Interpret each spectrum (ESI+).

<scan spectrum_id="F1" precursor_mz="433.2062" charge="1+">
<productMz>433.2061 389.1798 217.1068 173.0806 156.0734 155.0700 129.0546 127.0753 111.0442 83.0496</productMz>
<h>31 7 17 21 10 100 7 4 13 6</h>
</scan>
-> [M+H]+ of C20H32O10; best candidate, uncertain: 1,4,7,14,17,20-hexaoxacyclohexacosane-8,13,21,26-tetrone, O=C1CCCCC(=O)OCCOCCOC(=O)CCCCC(=O)OCCOCCO1. Class: Carboxylic acids and derivatives. RT = 5.1 min.
Possible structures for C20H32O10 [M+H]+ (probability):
- 1,4,7,14,17,20-hexaoxacyclohexacosane-8,13,21,26-tetrone, O=C1CCCCC(=O)OCCOCCOC(=O)CCCCC(=O)OCCOCCO1, p=0.67
- none of these, p=0.33
Peaks:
- m/z 433.2061 C20H33O10+ precursor
- m/z 389.1798 C18H29O9+ loss of C2H4O
- m/z 217.1068 C10H17O5+
- m/z 173.0806 C8H13O4+
- m/z 155.0700 C8H11O3+
- m/z 129.0546 C6H9O3+
- m/z 127.0753 C7H11O2+
- m/z 111.0442 C6H7O2+
- m/z 83.0496 C5H7O+

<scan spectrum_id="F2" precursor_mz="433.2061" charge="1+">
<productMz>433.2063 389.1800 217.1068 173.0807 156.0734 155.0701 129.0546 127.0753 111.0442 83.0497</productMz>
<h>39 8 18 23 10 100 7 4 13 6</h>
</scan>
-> [M+H]+ of C20H32O10; best candidate, uncertain: 1,4,7,14,17,20-hexaoxacyclohexacosane-8,13,21,26-tetrone, O=C1CCCCC(=O)OCCOCCOC(=O)CCCCC(=O)OCCOCCO1. RT = 5.2 min.
Possible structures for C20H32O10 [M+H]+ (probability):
- 1,4,7,14,17,20-hexaoxacyclohexacosane-8,13,21,26-tetrone, O=C1CCCCC(=O)OCCOCCOC(=O)CCCCC(=O)OCCOCCO1, p=0.67
- none of these, p=0.33
Peaks:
- m/z 433.2063 C20H33O10+ precursor
- m/z 389.1800 C18H29O9+ loss of C2H4O
- m/z 217.1068 C10H17O5+
- m/z 173.0807 C8H13O4+
- m/z 155.0701 C8H11O3+
- m/z 129.0546 C6H9O3+
- m/z 127.0753 C7H11O2+
- m/z 111.0442 C6H7O2+
- m/z 83.0497 C5H7O+

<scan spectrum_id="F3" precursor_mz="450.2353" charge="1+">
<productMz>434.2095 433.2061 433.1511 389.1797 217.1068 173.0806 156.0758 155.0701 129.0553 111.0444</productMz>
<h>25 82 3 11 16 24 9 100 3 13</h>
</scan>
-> Likely 1,4,7,14,17,20-hexaoxacyclohexacosane-8,13,21,26-tetrone, O=C1CCCCC(=O)OCCOCCOC(=O)CCCCC(=O)OCCOCCO1 (C20H32O10, [M+NH4]+). Class: Carboxylic acids and derivatives. RT = 5.2 min.
Possible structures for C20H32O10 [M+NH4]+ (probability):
- 1,4,7,14,17,20-hexaoxacyclohexacosane-8,13,21,26-tetrone, O=C1CCCCC(=O)OCCOCCOC(=O)CCCCC(=O)OCCOCCO1, p=0.74
- none of these, p=0.26
Peaks:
- m/z 433.2061 C20H33O10+ loss of NH3
- m/z 389.1797 C18H29O9+ loss of C2H7NO
- m/z 217.1068 C10H17O5+
- m/z 173.0806 C8H13O4+
- m/z 155.0701 C8H11O3+
- m/z 111.0444 C6H7O2+

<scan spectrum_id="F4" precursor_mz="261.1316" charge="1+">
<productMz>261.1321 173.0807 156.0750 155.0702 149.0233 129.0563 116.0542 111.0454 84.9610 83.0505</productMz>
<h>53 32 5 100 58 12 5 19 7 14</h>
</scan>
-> Likely magnesium adduct ion: MgC12H19N3O2+. RT = 5.2 min

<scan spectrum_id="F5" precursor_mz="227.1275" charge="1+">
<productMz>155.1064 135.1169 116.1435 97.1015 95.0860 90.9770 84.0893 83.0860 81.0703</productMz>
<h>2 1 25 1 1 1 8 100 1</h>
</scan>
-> [M+H]+ of C12H18O4; best candidate, uncertain: 1,6-Bis(acryloyloxy)hexane, C=CC(=O)OCCCCCCOC(=O)C=C. RT = 5.2 min.
Possible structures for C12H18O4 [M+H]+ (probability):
- 1,6-Bis(acryloyloxy)hexane, C=CC(=O)OCCCCCCOC(=O)C=C, p=0.62
- none of these, p=0.38
Peaks:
- m/z 83.0860 C6H11+

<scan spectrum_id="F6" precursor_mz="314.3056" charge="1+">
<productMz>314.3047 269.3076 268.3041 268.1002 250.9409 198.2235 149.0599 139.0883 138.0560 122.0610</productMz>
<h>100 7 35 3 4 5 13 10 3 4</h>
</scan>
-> Likely formula C19H39NO2 ([M+H]+, ion C19H40NO2+). Class: Carboxylic acids and derivatives. A better scan would help confirm this. RT = 5.3 min.
Possible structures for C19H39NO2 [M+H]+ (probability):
- CCCCCCCCCCCC(NCCCCCC)C(=O)O (in silico), p=0.11
- none of these, p=0.89
Peaks:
- m/z 314.3047 C19H40NO2+ precursor
- m/z 268.3041 C18H38N+ loss of CH2O2
- m/z 198.2235 C13H28N+

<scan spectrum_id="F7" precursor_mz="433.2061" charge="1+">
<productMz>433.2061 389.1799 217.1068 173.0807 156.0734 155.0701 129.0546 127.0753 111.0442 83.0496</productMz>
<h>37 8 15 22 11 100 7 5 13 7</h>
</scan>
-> [M+H]+ of C20H32O10; best candidate, uncertain: 1,4,7,14,17,20-hexaoxacyclohexacosane-8,13,21,26-tetrone, O=C1CCCCC(=O)OCCOCCOC(=O)CCCCC(=O)OCCOCCO1. Class: Carboxylic acids and derivatives. RT = 5.3 min.
Possible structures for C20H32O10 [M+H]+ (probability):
- 1,4,7,14,17,20-hexaoxacyclohexacosane-8,13,21,26-tetrone, O=C1CCCCC(=O)OCCOCCOC(=O)CCCCC(=O)OCCOCCO1, p=0.67
- none of these, p=0.33
Peaks:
- m/z 433.2061 C20H33O10+ precursor
- m/z 389.1799 C18H29O9+ loss of C2H4O
- m/z 217.1068 C10H17O5+
- m/z 173.0807 C8H13O4+
- m/z 155.0701 C8H11O3+
- m/z 129.0546 C6H9O3+
- m/z 127.0753 C7H11O2+
- m/z 111.0442 C6H7O2+
- m/z 83.0496 C5H7O+

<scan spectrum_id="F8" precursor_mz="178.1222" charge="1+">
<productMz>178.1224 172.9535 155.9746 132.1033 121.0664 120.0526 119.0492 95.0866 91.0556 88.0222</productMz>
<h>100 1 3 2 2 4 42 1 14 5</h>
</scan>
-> Ion formula C11H16NO+; adduct and structure open. A better scan would help confirm this. RT = 5.3 min.
Peaks:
- m/z 178.1224 C11H16NO+ precursor
- m/z 119.0492 C8H7O+ loss of C3H9N
- m/z 91.0556 C7H7+ loss of C4H9NO

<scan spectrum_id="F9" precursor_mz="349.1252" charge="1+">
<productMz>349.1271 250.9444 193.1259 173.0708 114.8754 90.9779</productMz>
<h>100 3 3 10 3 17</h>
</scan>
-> Tentative composition C16H22NaO7+. This ion alone may not settle the call. RT = 5.3 min

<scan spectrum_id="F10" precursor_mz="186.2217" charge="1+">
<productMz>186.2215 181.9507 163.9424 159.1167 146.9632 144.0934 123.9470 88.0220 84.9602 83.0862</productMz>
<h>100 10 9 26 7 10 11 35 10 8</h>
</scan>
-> Tentative composition C12H28N+. May be an in-source fragment. RT = 5.3 min

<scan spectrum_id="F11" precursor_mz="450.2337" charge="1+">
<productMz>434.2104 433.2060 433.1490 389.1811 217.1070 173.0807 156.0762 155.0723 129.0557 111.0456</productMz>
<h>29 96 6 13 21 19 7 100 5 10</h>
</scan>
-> Likely 1,4,7,14,17,20-hexaoxacyclohexacosane-8,13,21,26-tetrone, O=C1CCCCC(=O)OCCOCCOC(=O)CCCCC(=O)OCCOCCO1 (C20H32O10, [M+NH4]+). RT = 5.4 min.
Possible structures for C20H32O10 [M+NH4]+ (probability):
- 1,4,7,14,17,20-hexaoxacyclohexacosane-8,13,21,26-tetrone, O=C1CCCCC(=O)OCCOCCOC(=O)CCCCC(=O)OCCOCCO1, p=0.74
- none of these, p=0.26
Peaks:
- m/z 433.2060 C20H33O10+ loss of NH3
- m/z 389.1811 C18H29O9+ loss of C2H7NO
- m/z 217.1070 C10H17O5+
- m/z 173.0807 C8H13O4+
- m/z 155.0723 C8H11O3+
- m/z 129.0557 C6H9O3+
- m/z 111.0456 C6H7O2+

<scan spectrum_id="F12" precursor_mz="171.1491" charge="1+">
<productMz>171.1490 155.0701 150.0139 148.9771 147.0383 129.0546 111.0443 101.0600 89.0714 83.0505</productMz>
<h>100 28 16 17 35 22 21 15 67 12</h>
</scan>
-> Likely formula C9H18N2O ([M+H]+, ion C9H19N2O+). RT = 5.4 min

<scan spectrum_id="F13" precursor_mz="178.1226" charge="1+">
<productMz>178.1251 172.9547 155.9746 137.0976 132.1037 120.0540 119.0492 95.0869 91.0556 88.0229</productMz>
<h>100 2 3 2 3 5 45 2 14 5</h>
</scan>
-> Ion formula C11H16NO+; adduct and structure open. A better scan would help confirm this. RT = 5.4 min.
Peaks:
- m/z 178.1251 C11H16NO+ precursor
- m/z 137.0976 C9H13O+ loss of C2H3N
- m/z 119.0492 C8H7O+ loss of C3H9N
- m/z 95.0869 C7H11+ loss of C4H5NO
- m/z 91.0556 C7H7+ loss of C4H9NO

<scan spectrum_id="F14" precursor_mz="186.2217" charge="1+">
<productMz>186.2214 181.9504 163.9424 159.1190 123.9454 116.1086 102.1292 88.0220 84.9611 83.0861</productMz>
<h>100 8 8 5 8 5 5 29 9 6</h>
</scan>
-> Ion formula C12H28N+; adduct and structure open. May be an in-source fragment. RT = 5.4 min

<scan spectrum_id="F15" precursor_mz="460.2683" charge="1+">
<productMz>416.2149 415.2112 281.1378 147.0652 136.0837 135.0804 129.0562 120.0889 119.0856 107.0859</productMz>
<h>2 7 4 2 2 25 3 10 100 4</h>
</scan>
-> Tentative composition C26H38NO6+. A better scan would help confirm this. RT = 5.4 min.
Peaks:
- m/z 415.2112 C24H31O6+ loss of C2H7N
- m/z 281.1378 C15H21O5+
- m/z 135.0804 C9H11O+
- m/z 119.0856 C9H11+

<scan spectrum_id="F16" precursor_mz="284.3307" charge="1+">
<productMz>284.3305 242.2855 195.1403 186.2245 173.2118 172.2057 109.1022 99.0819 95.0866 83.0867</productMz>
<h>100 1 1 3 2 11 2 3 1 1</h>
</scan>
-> Tentative composition C19H42N+. A better scan would help confirm this. RT = 5.4 min.
Peaks:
- m/z 284.3305 C19H42N+ precursor
- m/z 242.2855 C16H36N+ loss of C3H6
- m/z 186.2245 C12H28N+ loss of C7H14
- m/z 172.2057 C11H26N+
- m/z 83.0867 C6H11+

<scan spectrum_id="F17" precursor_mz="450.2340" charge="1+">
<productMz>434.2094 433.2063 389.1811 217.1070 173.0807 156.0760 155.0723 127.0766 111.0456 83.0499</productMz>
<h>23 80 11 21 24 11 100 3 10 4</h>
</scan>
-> Likely 1,4,7,14,17,20-hexaoxacyclohexacosane-8,13,21,26-tetrone, O=C1CCCCC(=O)OCCOCCOC(=O)CCCCC(=O)OCCOCCO1 (C20H32O10, [M+NH4]+). RT = 5.5 min.
Possible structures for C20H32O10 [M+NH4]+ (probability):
- 1,4,7,14,17,20-hexaoxacyclohexacosane-8,13,21,26-tetrone, O=C1CCCCC(=O)OCCOCCOC(=O)CCCCC(=O)OCCOCCO1, p=0.74
- none of these, p=0.26
Peaks:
- m/z 433.2063 C20H33O10+ loss of NH3
- m/z 389.1811 C18H29O9+ loss of C2H7NO
- m/z 217.1070 C10H17O5+
- m/z 173.0807 C8H13O4+
- m/z 155.0723 C8H11O3+
- m/z 111.0456 C6H7O2+

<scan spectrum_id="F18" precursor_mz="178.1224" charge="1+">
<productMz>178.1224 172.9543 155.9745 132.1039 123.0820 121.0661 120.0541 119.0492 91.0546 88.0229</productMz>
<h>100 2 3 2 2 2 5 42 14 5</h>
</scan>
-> Ion formula C11H16NO+; adduct and structure open. A better scan would help confirm this. RT = 5.5 min.
Peaks:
- m/z 178.1224 C11H16NO+ precursor
- m/z 121.0661 C8H9O+ loss of C3H7N
- m/z 119.0492 C8H7O+ loss of C3H9N
- m/z 91.0546 C7H7+ loss of C4H9NO

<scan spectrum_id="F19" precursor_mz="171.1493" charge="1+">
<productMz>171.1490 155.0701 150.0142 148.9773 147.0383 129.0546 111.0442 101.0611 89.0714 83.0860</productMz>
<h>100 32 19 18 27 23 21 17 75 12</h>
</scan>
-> Likely formula C9H18N2O ([M+H]+, ion C9H19N2O+). RT = 5.5 min

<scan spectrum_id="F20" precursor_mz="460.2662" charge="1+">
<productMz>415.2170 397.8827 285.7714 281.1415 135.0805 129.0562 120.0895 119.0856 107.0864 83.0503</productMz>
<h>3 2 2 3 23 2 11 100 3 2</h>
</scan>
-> Tentative composition C26H38NO6+. A better scan would help confirm this. RT = 5.5 min.
Peaks:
- m/z 135.0805 C9H11O+
- m/z 119.0856 C9H11+

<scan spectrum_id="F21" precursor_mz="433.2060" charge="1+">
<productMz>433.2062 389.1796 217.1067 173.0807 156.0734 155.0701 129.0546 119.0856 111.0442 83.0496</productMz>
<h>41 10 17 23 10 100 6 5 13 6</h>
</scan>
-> [M+H]+ of C20H32O10; best candidate, uncertain: 1,4,7,14,17,20-hexaoxacyclohexacosane-8,13,21,26-tetrone, O=C1CCCCC(=O)OCCOCCOC(=O)CCCCC(=O)OCCOCCO1. RT = 5.5 min.
Possible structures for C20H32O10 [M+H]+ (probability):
- 1,4,7,14,17,20-hexaoxacyclohexacosane-8,13,21,26-tetrone, O=C1CCCCC(=O)OCCOCCOC(=O)CCCCC(=O)OCCOCCO1, p=0.67
- none of these, p=0.33
Peaks:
- m/z 433.2062 C20H33O10+ precursor
- m/z 389.1796 C18H29O9+ loss of C2H4O
- m/z 217.1067 C10H17O5+
- m/z 173.0807 C8H13O4+
- m/z 155.0701 C8H11O3+
- m/z 129.0546 C6H9O3+
- m/z 119.0856 C9H11+
- m/z 111.0442 C6H7O2+
- m/z 83.0496 C5H7O+

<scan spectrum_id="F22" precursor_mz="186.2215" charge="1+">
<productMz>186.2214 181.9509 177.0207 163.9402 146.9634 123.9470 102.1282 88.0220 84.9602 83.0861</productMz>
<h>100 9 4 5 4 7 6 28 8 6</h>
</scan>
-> Tentative composition C12H28N+. May be an in-source fragment. RT = 5.6 min

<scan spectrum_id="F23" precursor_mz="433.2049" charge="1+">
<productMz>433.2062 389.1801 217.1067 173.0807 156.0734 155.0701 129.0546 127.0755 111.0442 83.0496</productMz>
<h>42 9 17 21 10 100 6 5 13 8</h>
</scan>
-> [M+H]+ of C20H32O10; best candidate, uncertain: 1,4,7,14,17,20-hexaoxacyclohexacosane-8,13,21,26-tetrone, O=C1CCCCC(=O)OCCOCCOC(=O)CCCCC(=O)OCCOCCO1. Class: Carboxylic acids and derivatives. RT = 5.6 min.
Possible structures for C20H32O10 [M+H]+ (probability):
- 1,4,7,14,17,20-hexaoxacyclohexacosane-8,13,21,26-tetrone, O=C1CCCCC(=O)OCCOCCOC(=O)CCCCC(=O)OCCOCCO1, p=0.67
- none of these, p=0.33
Peaks:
- m/z 433.2062 C20H33O10+ precursor
- m/z 389.1801 C18H29O9+ loss of C2H4O
- m/z 217.1067 C10H17O5+
- m/z 173.0807 C8H13O4+
- m/z 155.0701 C8H11O3+
- m/z 129.0546 C6H9O3+
- m/z 127.0755 C7H11O2+
- m/z 111.0442 C6H7O2+
- m/z 83.0496 C5H7O+

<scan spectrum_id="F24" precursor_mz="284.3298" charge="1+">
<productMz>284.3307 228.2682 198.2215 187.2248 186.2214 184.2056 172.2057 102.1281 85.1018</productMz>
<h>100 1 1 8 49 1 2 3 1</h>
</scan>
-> Tentative composition C19H42N+. RT = 5.6 min.
Peaks:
- m/z 284.3307 C19H42N+ precursor
- m/z 186.2214 C12H28N+ loss of C7H14
- m/z 102.1281 C6H16N+

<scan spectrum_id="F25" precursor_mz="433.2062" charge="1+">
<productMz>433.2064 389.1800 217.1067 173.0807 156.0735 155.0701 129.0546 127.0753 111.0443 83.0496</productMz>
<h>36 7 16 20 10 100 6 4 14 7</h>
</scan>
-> [M+H]+ of C20H32O10; best candidate, uncertain: 1,4,7,14,17,20-hexaoxacyclohexacosane-8,13,21,26-tetrone, O=C1CCCCC(=O)OCCOCCOC(=O)CCCCC(=O)OCCOCCO1. Class: Carboxylic acids and derivatives. RT = 5.7 min.
Possible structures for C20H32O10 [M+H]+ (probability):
- 1,4,7,14,17,20-hexaoxacyclohexacosane-8,13,21,26-tetrone, O=C1CCCCC(=O)OCCOCCOC(=O)CCCCC(=O)OCCOCCO1, p=0.67
- none of these, p=0.33
Peaks:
- m/z 433.2064 C20H33O10+ precursor
- m/z 389.1800 C18H29O9+ loss of C2H4O
- m/z 217.1067 C10H17O5+
- m/z 173.0807 C8H13O4+
- m/z 155.0701 C8H11O3+
- m/z 129.0546 C6H9O3+
- m/z 127.0753 C7H11O2+
- m/z 111.0443 C6H7O2+
- m/z 83.0496 C5H7O+

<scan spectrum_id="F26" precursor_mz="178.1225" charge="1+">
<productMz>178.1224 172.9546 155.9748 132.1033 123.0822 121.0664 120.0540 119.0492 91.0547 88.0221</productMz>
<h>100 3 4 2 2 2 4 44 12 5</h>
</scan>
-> Ion formula C11H16NO+; adduct and structure open. A better scan would help confirm this. RT = 5.7 min.
Peaks:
- m/z 178.1224 C11H16NO+ precursor
- m/z 123.0822 C8H11O+ loss of C3H5N
- m/z 121.0664 C8H9O+ loss of C3H7N
- m/z 119.0492 C8H7O+ loss of C3H9N
- m/z 91.0547 C7H7+ loss of C4H9NO

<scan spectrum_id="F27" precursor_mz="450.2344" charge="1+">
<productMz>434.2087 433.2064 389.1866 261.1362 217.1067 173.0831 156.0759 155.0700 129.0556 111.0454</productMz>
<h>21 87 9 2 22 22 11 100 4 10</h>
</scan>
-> Likely 1,4,7,14,17,20-hexaoxacyclohexacosane-8,13,21,26-tetrone, O=C1CCCCC(=O)OCCOCCOC(=O)CCCCC(=O)OCCOCCO1 (C20H32O10, [M+NH4]+). RT = 5.7 min.
Possible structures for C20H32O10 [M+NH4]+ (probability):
- 1,4,7,14,17,20-hexaoxacyclohexacosane-8,13,21,26-tetrone, O=C1CCCCC(=O)OCCOCCOC(=O)CCCCC(=O)OCCOCCO1, p=0.74
- none of these, p=0.26
Peaks:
- m/z 433.2064 C20H33O10+ loss of NH3
- m/z 389.1866 C18H29O9+ loss of C2H7NO
- m/z 217.1067 C10H17O5+
- m/z 173.0831 C8H13O4+
- m/z 155.0700 C8H11O3+
- m/z 129.0556 C6H9O3+
- m/z 111.0454 C6H7O2+

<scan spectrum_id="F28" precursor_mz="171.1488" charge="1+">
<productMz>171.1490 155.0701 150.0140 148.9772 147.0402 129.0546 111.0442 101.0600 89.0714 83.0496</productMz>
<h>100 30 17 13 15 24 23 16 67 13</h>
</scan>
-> Likely formula C9H18N2O ([M+H]+, ion C9H19N2O+). RT = 5.7 min

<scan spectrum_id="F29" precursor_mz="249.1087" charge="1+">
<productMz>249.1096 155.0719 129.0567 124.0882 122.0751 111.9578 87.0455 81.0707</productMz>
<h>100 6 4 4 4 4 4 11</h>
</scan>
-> Tentative composition C12H18NaO4+. A better scan would help confirm this. RT = 5.7 min.
Peaks:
- m/z 249.1096 C12H18NaO4+ precursor
- m/z 155.0719 C8H11O3+ loss of C4H7NaO
- m/z 129.0567 C6H9O3+
- m/z 87.0455 C4H7O2+
- m/z 81.0707 C6H9+

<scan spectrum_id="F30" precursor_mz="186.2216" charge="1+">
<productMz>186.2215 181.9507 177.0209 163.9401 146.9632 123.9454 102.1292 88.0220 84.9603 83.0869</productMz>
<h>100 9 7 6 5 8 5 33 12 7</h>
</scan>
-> Ion formula C12H28N+; adduct and structure open. May be an in-source fragment. RT = 5.8 min

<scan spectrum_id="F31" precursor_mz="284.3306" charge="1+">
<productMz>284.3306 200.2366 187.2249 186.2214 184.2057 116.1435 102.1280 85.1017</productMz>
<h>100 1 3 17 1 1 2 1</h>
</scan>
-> Tentative composition C19H42N+. RT = 5.8 min.
Peaks:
- m/z 284.3306 C19H42N+ precursor
- m/z 200.2366 C13H30N+ loss of C6H12
- m/z 186.2214 C12H28N+ loss of C7H14
- m/z 116.1435 C7H18N+
- m/z 102.1280 C6H16N+
- m/z 85.1017 C6H13+

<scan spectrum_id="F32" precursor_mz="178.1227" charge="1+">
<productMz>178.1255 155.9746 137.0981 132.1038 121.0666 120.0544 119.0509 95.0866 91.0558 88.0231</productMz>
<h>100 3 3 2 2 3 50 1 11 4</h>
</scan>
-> Ion formula C11H16NO+; adduct and structure open. A better scan would help confirm this. RT = 5.8 min.
Peaks:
- m/z 178.1255 C11H16NO+ precursor
- m/z 137.0981 C9H13O+ loss of C2H3N
- m/z 119.0509 C8H7O+ loss of C3H9N
- m/z 91.0558 C7H7+ loss of C4H9NO

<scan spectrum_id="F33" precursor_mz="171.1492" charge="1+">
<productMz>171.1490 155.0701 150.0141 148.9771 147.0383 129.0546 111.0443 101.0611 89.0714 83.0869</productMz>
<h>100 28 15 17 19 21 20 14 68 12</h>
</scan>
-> Likely formula C9H18N2O ([M+H]+, ion C9H19N2O+). RT = 5.8 min

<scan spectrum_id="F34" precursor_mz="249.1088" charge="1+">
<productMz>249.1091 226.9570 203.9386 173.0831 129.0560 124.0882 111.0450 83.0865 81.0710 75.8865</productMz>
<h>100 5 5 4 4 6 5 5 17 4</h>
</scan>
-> Tentative composition C12H18NaO4+. A better scan would help confirm this. RT = 5.8 min.
Peaks:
- m/z 249.1091 C12H18NaO4+ precursor
- m/z 173.0831 C8H13O4+ loss of C4H5Na
- m/z 129.0560 C6H9O3+
- m/z 111.0450 C6H7O2+
- m/z 83.0865 C6H11+
- m/z 81.0710 C6H9+

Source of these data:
Sample origin: Homo sapiens
Mass spectrometer: Q Exactive
Preparation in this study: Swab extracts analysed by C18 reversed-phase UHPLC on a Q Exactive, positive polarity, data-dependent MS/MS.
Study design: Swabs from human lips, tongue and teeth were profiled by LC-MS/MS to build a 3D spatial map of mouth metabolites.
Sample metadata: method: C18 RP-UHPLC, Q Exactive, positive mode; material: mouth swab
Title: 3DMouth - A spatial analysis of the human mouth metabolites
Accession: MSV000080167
